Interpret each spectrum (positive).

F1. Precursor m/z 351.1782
strong (>30%): 123.0417 [C5H8NaO2+] 237.1099 [C11H18NaO4+ (C6H10O2 lost)] 351.1773 [precursor]
medium (5-30%): 90.9768 111.0798 [C7H11O+] 137.0572 [C6H10NaO2+] 138.1183 163.0723 [C8H12NaO2+ (C9H16O4 lost)] 165.0523 [C7H10NaO3+ (C10H18O3 lost)] 177.9881 213.9817 275.3198 277.1413 [C14H22NaO4+ (C3H6O2 lost)]
Call: Ion formula probably C17H28NaO6+. tR 293 s.

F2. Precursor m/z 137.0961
strong (>30%): 55.9349 56.9653 67.0547 [C5H7+ (C4H6O lost)] 81.0702 [C6H9+ (C3H4O lost)] 95.0858 [C7H11+ (C2H2O lost)] 128.9506 137.0963 [precursor]
medium (5-30%): 55.0548 [C4H7+ (C5H6O lost)] 70.9581 79.0544 [C6H7+ (C3H6O lost)] 88.9686 91.0543 [C7H7+ (C2H6O lost)] 93.0699 [C7H9+ (C2H4O lost)] 107.0856 [C8H11+ (CH2O lost)] 109.0651 [C7H9O+ (C2H4 lost)] 109.1013 [C8H13+ (CO lost)] 119.0862 [C9H11+ (H2O lost)] 122.0726 [C8H10O+•]
weak (<5%): 55.0517 57.0704 [C4H9+ (C5H4O lost)] 91.8645 102.0866 111.9685 130.1595
Call: Composition C9H13O+; not identified further. tR 300 s.

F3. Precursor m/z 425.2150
strong (>30%): 123.0418 [C5H8NaO2+] 181.0832 [C8H14NaO3+] 295.1523 [C14H24NaO5+ (C6H10O3 lost)]
medium (5-30%): 90.9765 91.8682 121.0625 [C6H10NaO+] 137.0575 [C6H10NaO2+] 139.0731 [C6H12NaO2+] 165.0524 [C7H10NaO3+] 179.0672 [C8H12NaO3+] 195.0992 [C9H16NaO3+] 237.1099 [C11H18NaO4+ (C9H16O4 lost)]
weak (<5%): 75.9038
Call: Ion C20H34NaO8+, likely [M+Na]+ of C20H34O8; structure open. tR 303 s.

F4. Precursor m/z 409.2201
strong (>30%): 123.0415 [C5H8NaO2+] 177.0889 [C9H14NaO2+] 181.0835 [C8H14NaO3+] 235.1297 237.1095 [C11H18NaO4+ (C9H16O3 lost)] 277.1411 [C14H22NaO4+ (C6H12O3 lost)] 409.2180 [precursor]
medium (5-30%): 79.0269 104.9315 123.8623 279.1581
Call: Ion formula probably C20H34NaO7+. tR 303 s.

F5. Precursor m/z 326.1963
strong (>30%): 57.0704 [C4H9+] 127.0754 [C7H11O2+ (C10H17NO3 lost)]
medium (5-30%): 139.0392 [C7H7O3+ (C10H21NO2 lost)] 189.0906 207.1022 [C12H15O3+ (C5H13NO2 lost)] 263.1646 [C16H23O3+ (CH5NO2 lost)] 326.1976 [precursor]
weak (<5%): 191.1091
Call: Ion formula probably C17H28NO5+. tR 308 s.

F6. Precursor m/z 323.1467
strong (>30%): 323.1467 [precursor]
medium (5-30%): 251.1251 [C12H20NaO4+ (C3H4O2 lost)]
weak (<5%): 91.8642 91.8691 137.0958 [C9H13O+ (C6H11NaO5 lost)] 199.0766 [C13H11O2+ (C2H13NaO4 lost)] 235.1283
Call: Ion formula probably C15H24NaO6+. tR 317 s.

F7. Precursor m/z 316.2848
strong (>30%): 88.0758 [C4H10NO+] 106.0863 [C4H12NO2+]
medium (5-30%): 70.0655 [C4H8N+] 255.2323 [C16H31O2+ (C2H7NO lost)] 316.2836 [precursor]
weak (<5%): 189.0238
Call: Likely N,N-bis(2-hydroxyethyl)tetradecanamide, CCCCCCCCCCCCCC(=O)N(CCO)CCO or a close isomer (C18H37NO3, [M+H]+). Likely class: Fatty Acyls. tR 379 s.
Structure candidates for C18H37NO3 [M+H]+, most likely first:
  N,N-bis(2-hydroxyethyl)tetradecanamide, CCCCCCCCCCCCCC(=O)N(CCO)CCO, p=73%
  other, p=27%

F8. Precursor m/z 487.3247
strong (>30%): 319.1362 [C12H24NaO8+ (C12H24 lost)] 487.3242 [precursor]
medium (5-30%): 91.8674 261.1313 [C10H22NaO6+] 429.3180 [C22H46NaO6+ (C2H2O2 lost)]
weak (<5%): 59.9789 65.8874 126.0391 164.0124 168.8265 194.0482 200.8023 302.0814 449.3452 470.2476
Call: Ion formula probably C24H48NaO8+. This scan alone may not settle the call. tR 420 s.
Structure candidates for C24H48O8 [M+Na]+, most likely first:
  3,6,9,12,15,18-Hexaoxatriacontanoic acid, CCCCCCCCCCCCOCCOCCOCCOCCOCCOCC(=O)O, p=28%
  other, p=72%

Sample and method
Organism or sample type: Pseudomonas psychrophila
Acquired on: Q Exactive
Study design: Extracts of Pseudomonas psychrophila isolates from cheese were profiled by untargeted LC-MS/MS. Some cultures were grown with added iron (3 mM Fe), alongside blanks and standard mixes.
Preparation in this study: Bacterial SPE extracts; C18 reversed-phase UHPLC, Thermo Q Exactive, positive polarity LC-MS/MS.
Method: C18 RP, positive, Q Exactive
Dataset: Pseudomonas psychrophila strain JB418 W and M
